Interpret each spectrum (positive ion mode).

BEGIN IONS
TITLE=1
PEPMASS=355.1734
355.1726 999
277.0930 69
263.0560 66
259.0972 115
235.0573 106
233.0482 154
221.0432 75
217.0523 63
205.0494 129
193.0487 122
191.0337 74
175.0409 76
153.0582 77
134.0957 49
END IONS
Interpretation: Best ion formula, uncertain: C16H28NaO7+. Another ion of the same compound would help confirm this. Retention time: 241 s.

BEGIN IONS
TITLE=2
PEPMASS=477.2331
307.1038 59 C12H19O9+
289.0908 54 C12H17O8+
271.0814 93 C12H15O7+
261.1504 67
243.1388 27
205.0700 50 C8H13O6+
187.0603 62 C8H11O5+
163.0615 167
153.1277 104 C10H17O+
146.0516 40
145.0495 684 C6H9O4+
136.1207 41
135.1172 295 C10H15+
128.0438 69
127.0395 999 C6H7O3+
109.0288 117 C6H5O2+
107.0866 140
103.0397 519 C4H7O3+
99.0449 94 C5H7O2+
97.0297 112
93.0710 44
85.0299 120
END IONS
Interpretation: Likely formula C22H36O11 ([M+H]+, ion C22H37O11+). Likely class: Saccharolipids. Retention time: 248 s.

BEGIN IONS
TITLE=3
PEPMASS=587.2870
585.2141 169
503.1998 332
502.1977 999 C28H28N3O6+ (C5H11N lost)
474.2043 127
458.2068 143 C27H28N3O4+
418.1835 125
417.1812 318 C25H25N2O4+
380.1700 249 C17H24N4O6+•
329.1486 146 C18H21N2O4+
309.1217 172 C15H19NO6+•
293.1260 143 C15H19NO5+•
282.1115 146 C15H14N4O2+•
277.1325 125
270.1125 118 C16H16NO3+
259.1467 141
242.1181 123 C15H16NO2+
232.1564 325 C14H20N2O+•
207.0649 139 C11H11O4+
188.1435 508 C13H18N+
164.0715 148 C9H10NO2+
146.0606 257 C9H8NO+
120.0812 961 C8H10N+
END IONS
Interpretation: Likely formula C33H38N4O6 ([M+H]+, ion C33H39N4O6+). Likely class: Carboxylic acids and derivatives. Retention time: 252 s.

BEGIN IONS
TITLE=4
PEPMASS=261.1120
243.1018 33
203.0719 12
201.0553 31
190.0583 86
189.0545 937 C11H9O3+ (C4H8O lost)
187.0388 22
177.0534 14
175.0391 27
174.0560 14
173.0581 23
161.0605 48 C10H9O2+
160.0488 14
159.0439 101 C10H7O2+
145.0638 14
133.0632 17
132.0528 96
131.0493 999 C9H7O+
115.0544 11
105.0718 12
103.0551 94 C8H7+
END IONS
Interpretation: Tentatively Isomeranzin, COc1ccc2ccc(=O)oc2c1CC(=O)C(C)C or a related isomer (C15H16O4, [M+H]+). Retention time: 258 s.
Ranked candidates: 0.13 Meranzin, COc1ccc2ccc(=O)oc2c1CC(O)C(C)(C)O as [M+H-H2O]+; 0.09 Isomeranzin, COc1ccc2ccc(=O)oc2c1CC(=O)C(C)C as [M+H]+; 0.08 Meranzin, COc1ccc2ccc(=O)oc2c1CC1OC1(C)C as [M+H]+; 0.70 not listed

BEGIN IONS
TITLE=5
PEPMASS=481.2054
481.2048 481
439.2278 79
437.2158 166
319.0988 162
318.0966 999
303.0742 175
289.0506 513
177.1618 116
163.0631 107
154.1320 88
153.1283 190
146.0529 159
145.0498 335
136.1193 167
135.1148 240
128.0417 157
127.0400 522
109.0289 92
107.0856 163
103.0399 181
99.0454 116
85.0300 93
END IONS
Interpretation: Best ion formula, uncertain: C22H34NaO10+. A better scan would help confirm this. Retention time: 263 s.

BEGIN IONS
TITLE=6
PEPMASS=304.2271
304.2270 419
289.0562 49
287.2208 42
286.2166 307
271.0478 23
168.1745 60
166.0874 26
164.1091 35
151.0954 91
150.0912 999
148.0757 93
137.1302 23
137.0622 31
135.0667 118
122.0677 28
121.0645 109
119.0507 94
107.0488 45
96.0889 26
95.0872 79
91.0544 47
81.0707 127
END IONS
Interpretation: Candidate ion formulas, none certain: C19H30NO2+ 0.94. Top candidate: [M+H]+ of C19H29NO2. If C19H30NO2+: fragments: 286.2166 C19H28NO+, 168.1745 C11H22N+, 150.0912 C9H12NO+, 148.0757 C9H10NO+, 121.0645 C8H9O+, 107.0488 C7H7O+, 91.0544 C7H7+, 81.0707 C6H9+. Precursor loses H2O to 286.2166. Retention time: 268 s.

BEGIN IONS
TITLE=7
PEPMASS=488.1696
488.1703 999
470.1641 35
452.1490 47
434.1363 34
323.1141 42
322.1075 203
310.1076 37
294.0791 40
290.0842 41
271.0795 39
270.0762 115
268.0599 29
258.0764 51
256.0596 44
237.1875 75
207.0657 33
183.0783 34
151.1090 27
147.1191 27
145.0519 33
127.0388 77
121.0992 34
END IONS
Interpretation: Precursor loses 2 H2O to 452.1490. Low-mass fragments fit 127.0388 C6H7O3+. Retention time: 268 s.

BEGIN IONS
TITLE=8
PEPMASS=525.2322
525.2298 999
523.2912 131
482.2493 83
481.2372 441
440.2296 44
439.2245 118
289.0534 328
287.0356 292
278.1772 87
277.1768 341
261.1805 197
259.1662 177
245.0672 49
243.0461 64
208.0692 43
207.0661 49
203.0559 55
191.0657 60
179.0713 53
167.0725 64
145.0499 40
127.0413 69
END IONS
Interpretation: Best ion formula, uncertain: C24H38NaO11+. A better scan would help confirm this. Retention time: 271 s.

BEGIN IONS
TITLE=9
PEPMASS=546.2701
546.2688 163 precursor
530.2650 65
529.2617 310
528.2591 999 C29H38NO8+ (H2O lost)
389.1212 42
381.1770 86
380.1698 586 C19H26NO7+
336.1454 45 C17H22NO6+
228.1004 46
219.1232 73
218.1182 464 C13H16NO2+
216.1204 38
200.1078 75 C13H14NO+
179.0698 37
174.0911 54 C11H12NO+
149.0956 118 C10H13O+
145.0504 35
135.1171 40 C10H15+
127.0398 42 C6H7O3+
121.1015 103 C9H13+
107.0871 44
103.0413 46
END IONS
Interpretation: Likely formula C29H39NO9 ([M+H]+, ion C29H40NO9+). Retention time: 273 s.

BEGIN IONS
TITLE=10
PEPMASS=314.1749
314.1746 994 precursor
312.2158 118
301.0573 117
300.0508 71
268.1700 56 C18H22NO+ (CH2O2 lost)
259.1171 170
258.1128 999 C15H16NO3+ (C4H8 lost)
214.1271 70
212.1122 51
201.1242 59
186.0943 54
166.1595 320 C11H20N+
157.0613 46
149.0590 169 C9H9O2+
145.0645 217 C10H9O+
143.0510 72
121.1054 51
117.0731 51
106.0646 53 C7H8N+
END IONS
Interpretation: Best ion formula, uncertain: C19H24NO3+. Retention time: 273 s.

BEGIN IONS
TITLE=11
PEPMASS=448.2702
448.2696 338 precursor
229.0894 140
228.0866 999 C10H14NO5+
219.0202 32
211.0741 28
210.0738 149
180.0649 39
155.0492 32
154.0508 423 C7H8NO3+
138.0900 23
END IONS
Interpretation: Best ion formula, uncertain: C25H38NO6+. Retention time: 291 s.

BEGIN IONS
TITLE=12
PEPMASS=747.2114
747.2101 999 precursor
744.3018 24
717.1554 29
688.1879 22
687.2025 41
686.2184 29
685.2107 71 C32H38NaO15+ (CH2O3 lost)
637.1401 30
603.1722 30 C29H31O14+
443.1244 36
442.1158 93
441.1172 405
440.1101 109 C23H20O9+•
426.0931 38
420.1248 31
419.1345 89 C21H23O9+
411.0729 29 C21H15O9+
391.1080 28 C12H23O14+
329.0865 103 C14H17O9+
207.0658 22 C11H11O4+
195.0627 26 C8H12NaO4+
179.0689 27 C8H12NaO3+
END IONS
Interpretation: Tentatively Natsudaidain 3-(4-O-3-hydroxy-3-methylglutaroylglucoside), COc1ccc(-c2oc3c(OC)c(OC)c(OC)c(OC)c3c(=O)c2OC2OC(CO)C(OC(=O)CC(C)(O)CC(=O)O)C(O)C2O)cc1OC or a related isomer (C33H40O18, [M+Na]+). Likely class: Flavonoids. Retention time: 297 s.
Ranked candidates for C33H40O18 [M+Na]+: 0.31 Natsudaidain 3-(4-O-3-hydroxy-3-methylglutaroylglucoside), COc1ccc(-c2oc3c(OC)c(OC)c(OC)c(OC)c3c(=O)c2OC2OC(CO)C(OC(=O)CC(C)(O)CC(=O)O)C(O)C2O)cc1OC; 0.27 COc1ccc(-c2oc3c(OC)c(OC)c(OC)c(OC)c3c(=O)c2OC2OC(COC(=O)CC(C)(O)CC(=O)O)C(O)C(O)C2O)cc1OC; 0.42 not listed

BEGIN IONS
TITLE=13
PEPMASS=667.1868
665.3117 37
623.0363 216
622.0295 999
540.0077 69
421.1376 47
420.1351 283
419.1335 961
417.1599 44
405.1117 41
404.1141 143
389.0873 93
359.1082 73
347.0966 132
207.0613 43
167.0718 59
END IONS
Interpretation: Composition C30H35O17+; not identified further. A better scan would help confirm this. Retention time: 300 s.

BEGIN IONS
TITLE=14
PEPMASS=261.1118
261.1127 325 precursor
243.1034 45
203.0686 89
201.0518 29
191.0683 43
190.0610 365
189.0551 999 C11H9O3+ (C4H8O lost)
187.0385 64 C11H7O3+ (C4H10O lost)
175.0721 29
175.0344 22
173.0594 21
162.0657 38
161.0596 309 C10H9O2+
160.0518 70
159.0432 104
147.0462 28
133.0591 22
132.0548 67
131.0496 798 C9H7O+
117.0725 29
115.0525 28
103.0561 60
END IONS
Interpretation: Likely formula C15H16O4 ([M+H]+, ion C15H17O4+). A better scan would help confirm this. Retention time: 322 s.

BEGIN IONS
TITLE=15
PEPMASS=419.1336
419.1335 403 precursor
405.1134 43
404.1098 183 C20H20O9+•
403.1028 65 C20H19O9+ (CH4 lost)
391.0926 34
390.0897 235
389.0868 999 C19H17O9+ (C2H6 lost)
387.1059 12
386.0997 21
385.0925 20
374.0638 39
373.0573 16
372.0782 24
371.0762 87 C19H15O8+ (C2H8O lost)
361.0912 26
356.0527 14
346.0678 19
343.0807 26
339.0500 12
331.0432 11
END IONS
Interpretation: Tentatively 7-Hydroxy-3,3',4',5,6,8-hexamethoxyflavone, COc1ccc(-c2oc3c(OC)c(O)c(OC)c(OC)c3c(=O)c2OC)cc1OC or a related isomer (C21H22O9, [M+H]+). Likely class: Flavonoids. Retention time: 325 s.
Ranked candidates for C21H22O9 [M+H]+: 0.30 COc1ccc(-c2oc3c(OC)c(OC)c(OC)c(O)c3c(=O)c2OC)cc1OC; 0.07 Natsudaidain, COc1ccc(-c2oc3c(OC)c(OC)c(OC)c(OC)c3c(=O)c2O)cc1OC; 0.05 7-Hydroxy-3,3',4',5,6,8-hexamethoxyflavone, COc1ccc(-c2oc3c(OC)c(O)c(OC)c(OC)c3c(=O)c2OC)cc1OC; 0.03 Gardenin A, COc1cc(-c2cc(=O)c3c(O)c(OC)c(OC)c(OC)c3o2)cc(OC)c1OC; 0.55 not listed

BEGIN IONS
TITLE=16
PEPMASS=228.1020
228.1018 999 precursor
213.0777 186 C13H11NO2+•
212.0694 106
210.0910 366 C14H12NO+ (H2O lost)
200.1079 60 C13H14NO+ (CO lost)
200.0721 86
199.0626 69
198.0556 113 C12H8NO2+ (C2H6 lost)
195.0671 82
192.0809 61 C14H10N+ (2 H2O lost)
187.0584 102
186.0910 207 C12H12NO+ (C2H2O lost)
186.0550 850 C11H8NO2+ (C3H6 lost)
175.0594 65
174.0555 833 C10H8NO2+ (C4H6 lost)
168.0448 58 C11H6NO+ (C3H8O lost)
167.0733 72
165.0704 62 C13H9+ (CH5NO2 lost)
158.0602 247 C10H8NO+ (C4H6O lost)
146.0608 93 C9H8NO+ (C5H6O lost)
130.0654 117 C9H8N+ (C5H6O2 lost)
120.0454 77 C7H6NO+
END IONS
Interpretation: Likely 2,2-dimethyl-4aH-pyrano[3,2-c]quinolin-5-one, CC1(C)C=CC2C(=O)N=c3ccccc3=C2O1 (C14H13NO2, [M+H]+). Retention time: 325 s.
Ranked candidates for C14H13NO2 [M+H]+: 0.72 2,2-dimethyl-4aH-pyrano[3,2-c]quinolin-5-one, CC1(C)C=CC2C(=O)N=c3ccccc3=C2O1; 0.28 not listed

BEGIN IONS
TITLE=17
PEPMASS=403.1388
403.1382 517 precursor
388.1159 86
387.1051 213
375.0708 89
374.0939 143
373.0932 625 C19H17O8+ (C2H6 lost)
371.1122 47 C20H19O7+ (CH4O lost)
370.1042 140 C20H18O7+•
369.0972 133 C20H17O7+ (CH6O lost)
357.0952 46
355.0811 104 C19H15O7+ (C2H8O lost)
345.0974 82 C18H17O7+ (C3H6O lost)
341.1015 58 C19H17O6+ (C2H6O2 lost)
330.0688 51
327.0844 82
242.0755 50
241.0702 999 C11H13O6+
229.0355 52
226.0479 249 C10H10O6+•
211.0242 208 C9H7O6+
191.0724 57
183.0279 78
END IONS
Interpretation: Tentatively Nobiletin, COc1ccc(-c2cc(=O)c3c(OC)c(OC)c(OC)c(OC)c3o2)cc1OC or a related isomer (C21H22O8, [M+H]+). Retention time: 341 s.
Ranked candidates for C21H22O8 [M+H]+: 0.11 Nobiletin, COc1ccc(-c2cc(=O)c3c(OC)c(OC)c(OC)c(OC)c3o2)cc1OC; 0.09 2-(2,6-dimethoxyphenyl)-5,6,7,8-tetramethoxychromen-4-one, COc1cccc(OC)c1-c1cc(=O)c2c(OC)c(OC)c(OC)c(OC)c2o1; 0.80 not listed

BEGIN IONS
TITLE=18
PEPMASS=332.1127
332.1133 100 precursor
318.0889 15
317.0908 156 C16H15NO6+•
303.0684 141
302.0659 999 C15H12NO6+ (C2H6 lost)
299.0735 37
287.0412 41
286.0649 10
284.0560 36
274.0716 46 C14H12NO5+ (C3H6O lost)
269.0343 12
260.0515 11
259.0452 38
258.0401 10
256.0605 11
242.0437 18
241.0368 15
233.0436 20
231.0273 45
230.0494 13
203.0347 24
149.0587 31
END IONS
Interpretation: Tentatively Citibrasine, COc1c(OC)c(OC)c2c(c1O)c(=O)c1cccc(O)c1n2C or a related isomer (C17H17NO6, [M+H]+). Retention time: 343 s.
Ranked candidates for C17H17NO6 [M+H]+: 0.19 Citibrasine, COc1c(OC)c(OC)c2c(c1O)c(=O)c1cccc(O)c1n2C; 0.81 not listed

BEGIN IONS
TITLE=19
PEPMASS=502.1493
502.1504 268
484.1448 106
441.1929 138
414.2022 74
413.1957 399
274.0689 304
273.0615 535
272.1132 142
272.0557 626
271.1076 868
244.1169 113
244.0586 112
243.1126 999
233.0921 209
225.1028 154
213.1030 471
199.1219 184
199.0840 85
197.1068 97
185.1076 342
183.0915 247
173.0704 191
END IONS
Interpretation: Candidate ion formulas, none certain: C20H28N3O10S+ 0.16. Retention time: 345 s.

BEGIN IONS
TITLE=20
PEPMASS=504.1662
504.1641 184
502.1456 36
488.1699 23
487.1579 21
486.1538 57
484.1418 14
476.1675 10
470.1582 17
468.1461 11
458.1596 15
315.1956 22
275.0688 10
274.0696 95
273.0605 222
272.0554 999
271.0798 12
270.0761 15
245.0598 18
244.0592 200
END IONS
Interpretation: No confident match or formula. Retention time: 351 s.

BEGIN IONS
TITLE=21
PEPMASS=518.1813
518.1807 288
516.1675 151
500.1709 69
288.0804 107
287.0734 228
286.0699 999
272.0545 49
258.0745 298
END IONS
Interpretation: Candidate ion formulas, none certain: C24H33NNaO8S+ 0.35. Retention time: 366 s.

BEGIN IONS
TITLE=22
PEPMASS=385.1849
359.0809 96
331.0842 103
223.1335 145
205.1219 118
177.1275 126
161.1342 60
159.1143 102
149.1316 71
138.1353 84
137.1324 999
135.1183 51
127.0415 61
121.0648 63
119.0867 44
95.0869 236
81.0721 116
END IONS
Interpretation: Precursor loses C6H12O6 to 205.1219. Low-mass fragments fit 137.1324 C10H17+, 121.0648 C8H9O+. Retention time: 367 s.

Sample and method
Source given for the study: food metagenome
MS platform: maXis
Study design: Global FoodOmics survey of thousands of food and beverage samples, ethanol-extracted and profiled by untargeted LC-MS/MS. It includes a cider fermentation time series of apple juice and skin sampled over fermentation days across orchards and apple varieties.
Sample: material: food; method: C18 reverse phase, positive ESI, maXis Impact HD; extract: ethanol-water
Title: GFOP - Food - Plate1-26;28
MassIVE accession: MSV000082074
